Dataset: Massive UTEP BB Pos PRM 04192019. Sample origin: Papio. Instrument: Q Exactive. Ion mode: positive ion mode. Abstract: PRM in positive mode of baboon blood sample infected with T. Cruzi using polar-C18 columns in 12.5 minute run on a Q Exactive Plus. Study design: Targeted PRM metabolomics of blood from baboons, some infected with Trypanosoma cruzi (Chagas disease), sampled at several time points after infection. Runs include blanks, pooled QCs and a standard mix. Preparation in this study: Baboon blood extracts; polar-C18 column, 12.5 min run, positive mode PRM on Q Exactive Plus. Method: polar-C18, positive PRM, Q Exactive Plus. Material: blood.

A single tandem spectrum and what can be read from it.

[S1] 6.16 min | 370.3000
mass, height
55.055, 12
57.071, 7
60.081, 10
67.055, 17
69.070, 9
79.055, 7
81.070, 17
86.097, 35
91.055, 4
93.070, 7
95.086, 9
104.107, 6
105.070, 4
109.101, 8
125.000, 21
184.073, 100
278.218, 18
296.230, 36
Small ions: 109.101 C8H13+, 104.107 C5H14NO+, 95.086 C7H11+, 93.070 C7H9+, 86.097 C5H12N+, 81.070 C6H9+, 79.055 C6H7+, 69.070 C5H9+, 67.055 C5H7+, 60.081 C3H10N+, 57.071 C4H9+, 55.055 C4H7+. No confident formula. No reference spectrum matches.
